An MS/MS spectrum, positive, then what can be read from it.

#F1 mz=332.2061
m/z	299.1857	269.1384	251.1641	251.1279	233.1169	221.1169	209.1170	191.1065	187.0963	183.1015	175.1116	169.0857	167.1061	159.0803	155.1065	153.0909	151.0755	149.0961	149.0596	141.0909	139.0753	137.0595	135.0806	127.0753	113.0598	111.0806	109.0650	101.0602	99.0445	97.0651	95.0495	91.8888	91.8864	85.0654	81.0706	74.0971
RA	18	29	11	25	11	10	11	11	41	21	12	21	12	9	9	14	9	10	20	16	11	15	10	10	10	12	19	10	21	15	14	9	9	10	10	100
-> Best ion formula, uncertain: C16H30NO6+. This scan alone may not settle the call. (p = 0.75). Eluted at 2.6 min.
Annotated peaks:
  m/z 81.0706 C6H9+
  m/z 85.0654 C5H9O+
  m/z 95.0495 C6H7O+
  m/z 97.0651 C6H9O+
  m/z 99.0445 C5H7O2+
  m/z 101.0602 C5H9O2+
  m/z 109.0650 C7H9O+
  m/z 111.0806 C7H11O+
  m/z 113.0598 C6H9O2+
  m/z 127.0753 C7H11O2+
  m/z 135.0806 C9H11O+ loss of C7H19NO5
  m/z 137.0595 C8H9O2+ loss of C8H21NO4
  m/z 139.0753 C8H11O2+ loss of C8H19NO4
  m/z 141.0909 C8H13O2+ loss of C8H17NO4
  m/z 149.0596 C9H9O2+ loss of C7H21NO4
  m/z 149.0961 C10H13O+ loss of C6H17NO5
  m/z 151.0755 C9H11O2+ loss of C7H19NO4
  m/z 153.0909 C9H13O2+ loss of C7H17NO4
  m/z 155.1065 C9H15O2+ loss of C7H15NO4
  m/z 159.0803 C11H11O+ loss of C5H19NO5
  m/z 167.1061 C10H15O2+ loss of C6H15NO4
  m/z 169.0857 C9H13O3+ loss of C7H17NO3
  m/z 175.1116 C12H15O+ loss of C4H15NO5
  m/z 183.1015 C10H15O3+ loss of C6H15NO3
  m/z 187.0963 C9H15O4+ loss of C7H15NO2
  m/z 221.1169 C13H17O3+ loss of C3H13NO3
  m/z 233.1169 C14H17O3+ loss of C2H13NO3
  m/z 251.1279 C14H19O4+ loss of C2H11NO2
  m/z 251.1641 C15H23O3+ loss of CH7NO3
  m/z 269.1384 C14H21O5+ loss of C2H9NO

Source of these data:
Organism: Homo sapiens
Acquired on: Q Exactive
Study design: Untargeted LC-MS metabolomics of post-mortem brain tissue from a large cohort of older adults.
Material: brain tissue
Dataset: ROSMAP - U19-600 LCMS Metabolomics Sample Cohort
